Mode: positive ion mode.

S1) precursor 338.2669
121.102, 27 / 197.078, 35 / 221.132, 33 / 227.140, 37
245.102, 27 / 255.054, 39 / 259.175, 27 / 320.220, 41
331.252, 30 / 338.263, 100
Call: Tentative composition C18H37NNaO3+. Another ion of the same compound would help confirm this. RT 299 s.

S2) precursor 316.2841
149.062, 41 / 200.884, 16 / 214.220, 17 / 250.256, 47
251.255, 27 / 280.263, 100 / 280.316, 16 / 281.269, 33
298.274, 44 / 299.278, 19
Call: Tentative composition C18H38NO3+. Some main peaks are unassigned, so the spectrum may be mixed. RT 300 s.

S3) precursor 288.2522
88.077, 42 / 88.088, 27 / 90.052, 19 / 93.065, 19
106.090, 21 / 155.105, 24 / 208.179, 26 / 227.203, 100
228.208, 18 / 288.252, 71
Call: Composition C16H34NO3+; not identified further. RT 300 s.

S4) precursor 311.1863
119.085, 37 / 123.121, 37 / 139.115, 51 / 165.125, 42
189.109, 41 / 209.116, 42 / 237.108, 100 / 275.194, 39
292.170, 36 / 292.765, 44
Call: Tentative composition C17H27O5+. The call may need more than this one scan. Some main peaks are unassigned, so the spectrum may be mixed. RT 303 s.

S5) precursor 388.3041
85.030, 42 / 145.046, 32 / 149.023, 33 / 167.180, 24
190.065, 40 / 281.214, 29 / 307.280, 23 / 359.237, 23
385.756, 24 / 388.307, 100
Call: Tentative composition C21H42NO5+. This scan alone may not settle the call. Some main peaks are unassigned, so the spectrum may be mixed. RT 304 s.

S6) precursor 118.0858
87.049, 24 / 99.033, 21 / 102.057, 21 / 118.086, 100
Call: Tentative composition C5H12NO2+. This scan alone may not settle the call. RT 304 s.

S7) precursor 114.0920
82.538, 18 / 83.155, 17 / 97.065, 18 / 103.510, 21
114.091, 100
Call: Composition C6H12NO+; not identified further. This scan alone may not settle the call. RT 305 s.

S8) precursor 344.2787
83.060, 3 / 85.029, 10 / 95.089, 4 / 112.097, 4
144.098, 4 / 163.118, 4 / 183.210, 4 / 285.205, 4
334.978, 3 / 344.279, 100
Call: Tentative composition C19H38NO4+. RT 307 s.

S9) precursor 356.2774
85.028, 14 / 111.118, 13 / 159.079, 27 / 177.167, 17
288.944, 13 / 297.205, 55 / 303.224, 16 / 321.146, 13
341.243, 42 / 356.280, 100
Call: Tentative composition C20H38NO4+. This scan alone may not settle the call. RT 307 s.

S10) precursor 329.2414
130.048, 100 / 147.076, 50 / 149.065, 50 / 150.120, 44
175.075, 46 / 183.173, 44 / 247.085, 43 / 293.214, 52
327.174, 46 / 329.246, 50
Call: Composition C17H33N2O4+; not identified further. This scan alone may not settle the call. Some main peaks are unassigned, so the spectrum may be mixed. RT 308 s.

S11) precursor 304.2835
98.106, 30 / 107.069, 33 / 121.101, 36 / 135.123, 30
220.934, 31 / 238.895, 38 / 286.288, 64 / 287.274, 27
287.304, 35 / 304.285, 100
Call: Composition C17H38NO3+; not identified further. This scan alone may not settle the call. Some main peaks are unassigned, so the spectrum may be mixed. RT 309 s.

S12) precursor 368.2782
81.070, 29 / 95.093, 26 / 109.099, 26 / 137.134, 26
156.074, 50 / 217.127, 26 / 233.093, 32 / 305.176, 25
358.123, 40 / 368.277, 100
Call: Tentative composition C21H38NO4+. This scan alone may not settle the call. Some main peaks are unassigned, so the spectrum may be mixed. RT 310 s.

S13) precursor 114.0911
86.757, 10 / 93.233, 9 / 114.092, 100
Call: Composition C6H12NO+; not identified further. This scan alone may not settle the call. RT 312 s.

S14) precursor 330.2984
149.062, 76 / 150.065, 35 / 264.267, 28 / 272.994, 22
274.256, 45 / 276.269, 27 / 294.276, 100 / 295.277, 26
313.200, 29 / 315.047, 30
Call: Composition C19H40NO3+; not identified further. This scan alone may not settle the call. Some main peaks are unassigned, so the spectrum may be mixed. RT 315 s.

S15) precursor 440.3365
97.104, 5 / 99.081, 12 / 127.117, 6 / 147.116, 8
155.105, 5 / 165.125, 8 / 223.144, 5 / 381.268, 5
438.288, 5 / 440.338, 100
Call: Tentative composition C25H46NO5+. RT 318 s.

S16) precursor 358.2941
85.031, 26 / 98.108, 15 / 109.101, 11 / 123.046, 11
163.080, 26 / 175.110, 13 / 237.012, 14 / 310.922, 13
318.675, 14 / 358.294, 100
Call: Tentative composition C20H40NO4+. This scan alone may not settle the call. RT 318 s.

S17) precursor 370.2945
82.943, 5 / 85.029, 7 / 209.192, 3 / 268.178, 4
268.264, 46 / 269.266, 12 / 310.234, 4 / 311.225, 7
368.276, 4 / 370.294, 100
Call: Tentative composition C21H40NO4+. (p = 0.56). RT 320 s.

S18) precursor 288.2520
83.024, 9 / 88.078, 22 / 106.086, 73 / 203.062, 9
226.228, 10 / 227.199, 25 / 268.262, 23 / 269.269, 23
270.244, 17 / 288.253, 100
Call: Tentatively Lauryl diethanolamide, CCCCCCCCCCCC(=O)N(CCO)CCO or a related isomer (C16H33NO3, [M+H]+). Class: Fatty Acyls. (p = 0.57). RT 321 s.
Chance of each structure for C16H33NO3 [M+H]+: Lauryl diethanolamide, CCCCCCCCCCCC(=O)N(CCO)CCO (0.57) | not listed (0.43)

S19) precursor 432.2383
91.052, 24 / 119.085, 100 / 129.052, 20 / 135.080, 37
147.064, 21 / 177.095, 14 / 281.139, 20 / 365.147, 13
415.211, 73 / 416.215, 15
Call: Tentative composition C24H34NO6+. (p = 0.86). RT 322 s.

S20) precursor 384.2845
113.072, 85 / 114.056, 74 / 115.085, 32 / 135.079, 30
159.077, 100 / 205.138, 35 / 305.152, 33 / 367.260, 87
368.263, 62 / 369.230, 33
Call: Ion C20H38N3O4+, likely [M+H]+ of C20H37N3O4; structure open. (p = 0.78). RT 323 s.

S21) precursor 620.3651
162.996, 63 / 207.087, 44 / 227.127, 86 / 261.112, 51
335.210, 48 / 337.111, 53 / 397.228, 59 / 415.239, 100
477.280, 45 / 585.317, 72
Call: Composition C30H54NO12+; not identified further. This scan alone may not settle the call. RT 324 s.

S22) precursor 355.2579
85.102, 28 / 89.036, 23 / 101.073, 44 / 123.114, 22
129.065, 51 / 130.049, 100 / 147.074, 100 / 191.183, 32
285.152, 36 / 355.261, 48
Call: Tentatively the lipid FA 14:1 amide of glutamine (C19H34N2O4, [M+H]+). Some main peaks are unassigned, so the spectrum may be mixed. RT 325 s.

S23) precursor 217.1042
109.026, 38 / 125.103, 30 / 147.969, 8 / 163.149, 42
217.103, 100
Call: Tentative composition C6H13N6O3+. This scan alone may not settle the call. RT 330 s.

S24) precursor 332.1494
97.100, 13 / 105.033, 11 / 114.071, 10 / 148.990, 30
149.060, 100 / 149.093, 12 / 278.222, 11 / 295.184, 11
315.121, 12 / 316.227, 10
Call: Tentative composition C18H22NO5+. (p = 0.81). RT 332 s.

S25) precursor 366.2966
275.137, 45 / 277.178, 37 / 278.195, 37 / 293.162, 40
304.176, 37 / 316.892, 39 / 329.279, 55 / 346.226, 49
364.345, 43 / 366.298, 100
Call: Tentative composition C20H41NNaO3+. Another ion of the same compound would help confirm this. Some main peaks are unassigned, so the spectrum may be mixed. RT 332 s.

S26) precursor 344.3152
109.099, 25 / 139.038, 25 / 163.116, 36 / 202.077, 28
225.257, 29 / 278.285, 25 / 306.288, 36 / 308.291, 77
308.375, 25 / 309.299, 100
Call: Composition C20H42NO3+; not identified further. Some main peaks are unassigned, so the spectrum may be mixed. RT 334 s.

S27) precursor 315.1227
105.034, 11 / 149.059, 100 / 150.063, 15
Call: [M+H]+ of C18H18O5, probably Diethylene glycol dibenzoate, O=C(OCCOCCOC(=O)c1ccccc1)c1ccccc1. (p = 0.84). RT 336 s.
Chance of each structure for C18H18O5 [M+H]+: Diethylene glycol dibenzoate, O=C(OCCOCCOC(=O)c1ccccc1)c1ccccc1 (0.84) | not listed (0.16)

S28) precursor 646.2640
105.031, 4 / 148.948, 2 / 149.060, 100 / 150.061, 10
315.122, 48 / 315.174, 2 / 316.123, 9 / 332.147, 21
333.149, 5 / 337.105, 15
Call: [2M+NH4]+ of C18H18O5, probably Diethylene glycol dibenzoate, O=C(OCCOCCOC(=O)c1ccccc1)c1ccccc1. Another ion of the same compound would help confirm this. (p = 0.83). RT 336 s.

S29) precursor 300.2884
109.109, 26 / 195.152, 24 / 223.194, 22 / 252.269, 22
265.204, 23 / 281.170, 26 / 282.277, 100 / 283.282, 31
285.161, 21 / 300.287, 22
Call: Composition C18H38NO2+; not identified further. Some main peaks are unassigned, so the spectrum may be mixed. RT 340 s.

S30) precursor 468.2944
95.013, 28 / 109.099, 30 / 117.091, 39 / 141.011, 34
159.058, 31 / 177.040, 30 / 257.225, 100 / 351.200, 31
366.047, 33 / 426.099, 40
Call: Tentative composition C25H42NO7+. This scan alone may not settle the call. Some main peaks are unassigned, so the spectrum may be mixed. RT 341 s.

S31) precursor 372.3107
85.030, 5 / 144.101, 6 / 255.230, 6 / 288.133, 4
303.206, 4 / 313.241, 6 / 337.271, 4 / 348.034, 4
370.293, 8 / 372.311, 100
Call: Tentative composition C21H42NO4+. RT 343 s.

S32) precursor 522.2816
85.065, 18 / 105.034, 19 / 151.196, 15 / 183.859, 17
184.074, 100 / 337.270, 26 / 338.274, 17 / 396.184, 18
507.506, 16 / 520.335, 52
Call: Tentative composition C24H45NO9P+. This scan alone may not settle the call. Some main peaks are unassigned, so the spectrum may be mixed. RT 344 s.

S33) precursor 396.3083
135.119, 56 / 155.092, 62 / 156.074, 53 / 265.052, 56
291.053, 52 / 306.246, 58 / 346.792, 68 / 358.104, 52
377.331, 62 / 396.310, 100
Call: Tentative composition C23H42NO4+. This scan alone may not settle the call. Some main peaks are unassigned, so the spectrum may be mixed. RT 345 s.

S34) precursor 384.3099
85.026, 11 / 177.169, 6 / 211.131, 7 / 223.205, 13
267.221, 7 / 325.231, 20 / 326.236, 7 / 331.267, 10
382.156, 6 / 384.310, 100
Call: Tentative composition C22H42NO4+. This scan alone may not settle the call. RT 347 s.

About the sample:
Species: Homo sapiens
Instrument: maXis
Study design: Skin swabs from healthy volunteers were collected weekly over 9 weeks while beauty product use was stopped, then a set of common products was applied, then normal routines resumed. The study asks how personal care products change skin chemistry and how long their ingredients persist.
Run details: time: week 9; material: skin swab, Armpit; clinical group: healthy; treatment: personal products resumed; method: C18 positive ESI, maXis Q-TOF
Project: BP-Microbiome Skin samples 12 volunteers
